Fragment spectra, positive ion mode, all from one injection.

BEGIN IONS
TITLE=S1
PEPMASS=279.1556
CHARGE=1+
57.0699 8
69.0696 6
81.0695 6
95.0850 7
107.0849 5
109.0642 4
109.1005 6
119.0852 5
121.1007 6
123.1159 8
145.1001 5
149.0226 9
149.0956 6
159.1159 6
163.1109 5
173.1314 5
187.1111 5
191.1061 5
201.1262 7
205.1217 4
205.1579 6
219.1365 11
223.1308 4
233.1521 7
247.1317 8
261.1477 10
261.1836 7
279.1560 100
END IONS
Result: Ion C14H24NaO4+, likely [M+Na]+ of C14H24O4; structure open. Another ion of the same compound would help confirm this. RT = 521 s

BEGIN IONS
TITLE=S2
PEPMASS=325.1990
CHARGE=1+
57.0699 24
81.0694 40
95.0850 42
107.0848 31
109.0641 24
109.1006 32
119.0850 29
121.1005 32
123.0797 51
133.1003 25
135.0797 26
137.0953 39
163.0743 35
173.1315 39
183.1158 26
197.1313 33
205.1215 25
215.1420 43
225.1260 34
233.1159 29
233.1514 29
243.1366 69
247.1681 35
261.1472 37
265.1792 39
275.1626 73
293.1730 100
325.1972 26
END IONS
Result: Mass differences fit CH4O to 293.1730, C2H4O2 to 265.1792. Peaks explained: 293.1730 C17H25O4+, 275.1626 C17H23O3+, 243.1366 C16H19O2+, 215.1420 C15H19O+, 123.0797 C8H11O+, 95.0850 C7H11+. Ion C18H29O5+, likely [M+H]+ of C18H28O5; structure open. RT = 529 s.
Ranked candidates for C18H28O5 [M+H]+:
13% COC(=O)CCCCc1oc(CCCCC(=O)OC)c(C)c1C
4% COC(=O)CCC1C(=O)CCC2C(C)(C(=O)OC)CCCC12C
83% not listed

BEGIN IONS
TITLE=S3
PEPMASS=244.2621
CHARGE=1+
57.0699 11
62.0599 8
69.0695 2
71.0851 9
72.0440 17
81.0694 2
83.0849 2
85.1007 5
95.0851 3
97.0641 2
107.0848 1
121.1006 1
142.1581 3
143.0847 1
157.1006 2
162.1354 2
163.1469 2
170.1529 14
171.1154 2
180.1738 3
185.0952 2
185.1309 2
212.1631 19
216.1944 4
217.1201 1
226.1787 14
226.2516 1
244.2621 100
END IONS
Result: Ion formula probably C15H34NO+. RT = 530 s

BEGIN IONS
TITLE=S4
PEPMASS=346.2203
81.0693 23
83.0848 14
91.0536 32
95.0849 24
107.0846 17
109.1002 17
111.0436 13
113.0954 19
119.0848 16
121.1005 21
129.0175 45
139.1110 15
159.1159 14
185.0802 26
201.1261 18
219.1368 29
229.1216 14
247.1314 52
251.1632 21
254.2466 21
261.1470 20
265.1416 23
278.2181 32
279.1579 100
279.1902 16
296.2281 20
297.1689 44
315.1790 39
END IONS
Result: Mass differences fit CH5N to 315.1790. Assigned ions: 279.1579 C16H23O4+, 247.1314 C15H19O3+, 129.0175 C5H5O4+. Ion formula probably C17H32NO6+. RT = 537 s

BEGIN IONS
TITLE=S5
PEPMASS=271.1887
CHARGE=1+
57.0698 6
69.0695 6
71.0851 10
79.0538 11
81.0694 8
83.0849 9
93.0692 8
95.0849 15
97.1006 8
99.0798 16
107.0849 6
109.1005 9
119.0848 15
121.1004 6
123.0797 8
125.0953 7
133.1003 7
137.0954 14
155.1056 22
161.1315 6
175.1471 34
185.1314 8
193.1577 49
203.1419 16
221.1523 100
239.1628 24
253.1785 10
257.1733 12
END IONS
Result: Mass differences fit H2O to 253.1785, CH4O to 239.1628. Tentatively the lipid FA 14:2;O2 methyl ester (C15H26O4, [M+H]+). RT = 540 s

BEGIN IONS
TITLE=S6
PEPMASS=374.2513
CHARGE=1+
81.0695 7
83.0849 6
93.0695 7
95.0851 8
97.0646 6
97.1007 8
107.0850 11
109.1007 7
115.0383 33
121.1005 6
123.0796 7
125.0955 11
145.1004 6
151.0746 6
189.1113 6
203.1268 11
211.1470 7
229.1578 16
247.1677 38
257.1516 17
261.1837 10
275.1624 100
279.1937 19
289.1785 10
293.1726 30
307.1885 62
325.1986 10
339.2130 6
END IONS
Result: [M+NH4]+ of C19H32O6; a weak lead is dimethyl 6,12-dioxoheptadecanedioate, COC(=O)CCCCC(=O)CCCCCC(=O)CCCCC(=O)OC or something close to it. Class: Fatty Acyls. RT = 541 s

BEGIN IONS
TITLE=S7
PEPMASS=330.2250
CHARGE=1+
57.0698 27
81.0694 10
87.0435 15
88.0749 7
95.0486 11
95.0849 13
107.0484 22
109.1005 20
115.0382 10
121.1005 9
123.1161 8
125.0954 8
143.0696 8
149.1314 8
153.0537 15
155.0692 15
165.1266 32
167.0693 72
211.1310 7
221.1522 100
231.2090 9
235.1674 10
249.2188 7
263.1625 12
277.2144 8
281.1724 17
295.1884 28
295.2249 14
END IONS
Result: Mass differences fit H2O + NH3 to 295.1884. Ion formula probably C17H32NO5+. Another ion of the same compound would help confirm this. RT = 544 s

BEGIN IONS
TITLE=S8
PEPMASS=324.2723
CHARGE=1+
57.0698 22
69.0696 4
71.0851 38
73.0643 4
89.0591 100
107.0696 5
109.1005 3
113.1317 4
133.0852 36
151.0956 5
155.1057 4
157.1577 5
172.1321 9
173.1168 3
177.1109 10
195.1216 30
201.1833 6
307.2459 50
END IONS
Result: Mass differences fit NH3 to 307.2459. Fragments: 307.2459 C16H35O5+, 195.1216 C8H19O5+, 133.0852 C6H13O3+, 89.0591 C4H9O2+, 71.0851 C5H11+, 57.0698 C4H9+. Tentatively CCCCCCCCOCCOCCOCCOCCO (C16H34O5, [M+NH4]+). Class: Organooxygen compounds. RT = 544 s.
Ranked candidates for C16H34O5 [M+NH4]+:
69% CCCCCCCCOCCOCCOCCOCCO
31% not listed

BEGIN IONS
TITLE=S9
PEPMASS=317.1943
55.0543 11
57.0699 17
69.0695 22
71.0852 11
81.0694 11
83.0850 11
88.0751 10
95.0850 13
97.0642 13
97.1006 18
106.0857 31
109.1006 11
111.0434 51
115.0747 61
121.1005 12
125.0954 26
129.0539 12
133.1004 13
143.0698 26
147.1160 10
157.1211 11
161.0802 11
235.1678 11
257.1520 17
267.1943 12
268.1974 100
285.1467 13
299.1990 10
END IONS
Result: Ion C16H29O6+, likely [M+H]+ of C16H28O6; structure open. RT = 559 s

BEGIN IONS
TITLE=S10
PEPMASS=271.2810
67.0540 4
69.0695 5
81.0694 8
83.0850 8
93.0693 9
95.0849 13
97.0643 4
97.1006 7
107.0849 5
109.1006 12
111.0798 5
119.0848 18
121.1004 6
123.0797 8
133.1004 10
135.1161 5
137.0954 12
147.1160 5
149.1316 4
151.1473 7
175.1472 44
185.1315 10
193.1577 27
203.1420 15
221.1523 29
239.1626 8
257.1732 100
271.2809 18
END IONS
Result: No confident match or formula. RT = 562 s

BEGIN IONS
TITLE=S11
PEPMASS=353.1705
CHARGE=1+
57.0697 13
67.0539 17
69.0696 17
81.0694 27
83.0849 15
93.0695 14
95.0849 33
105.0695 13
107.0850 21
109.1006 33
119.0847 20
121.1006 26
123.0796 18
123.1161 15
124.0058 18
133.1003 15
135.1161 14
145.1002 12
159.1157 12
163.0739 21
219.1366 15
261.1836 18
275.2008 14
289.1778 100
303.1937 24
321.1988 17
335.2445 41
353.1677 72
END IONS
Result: Low-mass fragments fit 123.0796 C8H11O+, 121.1006 C9H13+, 119.0847 C9H11+, 109.1006 C8H13+, 107.0850 C8H11+, 95.0849 C7H11+, 81.0694 C6H9+, 67.0539 C5H7+. RT = 565 s

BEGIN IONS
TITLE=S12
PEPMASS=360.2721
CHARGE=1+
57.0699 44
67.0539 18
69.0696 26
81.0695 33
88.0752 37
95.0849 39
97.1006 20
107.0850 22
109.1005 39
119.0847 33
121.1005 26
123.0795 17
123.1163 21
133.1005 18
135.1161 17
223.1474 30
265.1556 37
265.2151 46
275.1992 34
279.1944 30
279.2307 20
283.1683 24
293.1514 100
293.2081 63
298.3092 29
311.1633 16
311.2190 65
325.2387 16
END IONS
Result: Main product ions: 311.2190 C18H31O4+, 265.2151 C17H29O2+, 95.0849 C7H11+, 57.0699 C4H9+. The ion is C19H38NO5+. RT = 579 s

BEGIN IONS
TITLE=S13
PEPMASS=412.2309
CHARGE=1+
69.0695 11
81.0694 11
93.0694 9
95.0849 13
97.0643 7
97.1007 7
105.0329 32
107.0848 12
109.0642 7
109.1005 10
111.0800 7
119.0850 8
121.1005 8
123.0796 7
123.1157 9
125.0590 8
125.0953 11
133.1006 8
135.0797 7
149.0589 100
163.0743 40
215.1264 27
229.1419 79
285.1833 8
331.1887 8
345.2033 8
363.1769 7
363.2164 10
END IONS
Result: Ion C21H34NO7+, likely [M+NH4]+ of C21H30O7; structure open. RT = 581 s

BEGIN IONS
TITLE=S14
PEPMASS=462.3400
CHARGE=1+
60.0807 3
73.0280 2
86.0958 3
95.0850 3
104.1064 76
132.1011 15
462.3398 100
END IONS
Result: [M+H]+ of C24H47NO7; a weak lead is LDGCC 14:0, CCCCCCCCCCCCCC(=O)OCC(O)COC(OCC[N+](C)(C)C)C(=O)[O-] or something close to it. RT = 583 s.
Ranked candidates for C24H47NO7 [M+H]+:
62% LDGCC 14:0, CCCCCCCCCCCCCC(=O)OCC(O)COC(OCC[N+](C)(C)C)C(=O)[O-]
38% not listed

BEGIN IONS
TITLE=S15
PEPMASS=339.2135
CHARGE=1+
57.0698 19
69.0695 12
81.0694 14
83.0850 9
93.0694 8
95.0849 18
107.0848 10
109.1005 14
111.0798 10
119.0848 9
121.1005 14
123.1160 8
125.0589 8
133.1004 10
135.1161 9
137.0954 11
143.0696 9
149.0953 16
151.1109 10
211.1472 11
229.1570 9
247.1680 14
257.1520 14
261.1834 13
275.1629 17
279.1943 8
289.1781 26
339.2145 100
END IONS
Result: Ion formula probably C19H31O5+. RT = 583 s

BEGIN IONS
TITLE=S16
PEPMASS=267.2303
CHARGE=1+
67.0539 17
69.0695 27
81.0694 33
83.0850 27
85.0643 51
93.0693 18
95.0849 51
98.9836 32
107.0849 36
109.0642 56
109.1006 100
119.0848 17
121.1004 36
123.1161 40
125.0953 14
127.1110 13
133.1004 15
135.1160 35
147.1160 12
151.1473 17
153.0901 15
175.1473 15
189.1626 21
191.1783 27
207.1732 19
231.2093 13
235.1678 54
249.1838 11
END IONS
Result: Mass differences fit 2 H2O to 231.2093. Ion C17H31O2+, likely [M+H]+ of C17H30O2; structure open. RT = 599 s

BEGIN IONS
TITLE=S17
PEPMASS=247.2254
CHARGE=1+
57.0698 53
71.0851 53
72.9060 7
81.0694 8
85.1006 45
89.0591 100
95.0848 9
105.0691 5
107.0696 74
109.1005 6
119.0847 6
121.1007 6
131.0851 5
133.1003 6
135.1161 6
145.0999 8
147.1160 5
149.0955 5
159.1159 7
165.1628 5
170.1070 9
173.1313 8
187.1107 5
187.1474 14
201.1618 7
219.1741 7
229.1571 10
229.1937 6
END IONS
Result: [M+H]+ of C14H30O3; a weak lead is 2-(2-decoxyethoxy)ethanol, CCCCCCCCCCOCCOCCO or something close to it. Class: Organooxygen compounds. RT = 600 s.
Ranked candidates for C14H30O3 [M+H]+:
65% 2-(2-decoxyethoxy)ethanol, CCCCCCCCCCOCCOCCO
35% not listed

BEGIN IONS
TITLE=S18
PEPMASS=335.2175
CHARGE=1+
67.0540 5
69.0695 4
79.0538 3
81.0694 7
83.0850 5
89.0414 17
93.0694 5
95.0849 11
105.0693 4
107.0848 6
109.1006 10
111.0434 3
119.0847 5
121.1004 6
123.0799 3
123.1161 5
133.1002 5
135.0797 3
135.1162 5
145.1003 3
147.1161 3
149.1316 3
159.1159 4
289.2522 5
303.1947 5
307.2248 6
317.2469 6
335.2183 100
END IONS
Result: The ion is C18H32NaO4+. Another ion of the same compound would help confirm this. RT = 611 s

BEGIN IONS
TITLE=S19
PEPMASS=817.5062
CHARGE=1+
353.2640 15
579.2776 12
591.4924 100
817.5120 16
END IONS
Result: Tentatively the lipid SQDG 32:0 (C41H78O12S, [M+Na]+). RT = 613 s

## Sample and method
Listed for the study as a whole: environmental samples, Synechococcus
Instrument: Q Exactive Plus
Preparation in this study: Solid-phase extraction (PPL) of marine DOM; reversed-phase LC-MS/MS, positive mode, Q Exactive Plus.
Sample metadata: material: marine dissolved organic matter; method: positive mode MS2, Q Exactive Plus
Dataset: DOM Inter-Laboratory-LCMS-2021-Lab030
Tags: DOM, Interlab study
Repository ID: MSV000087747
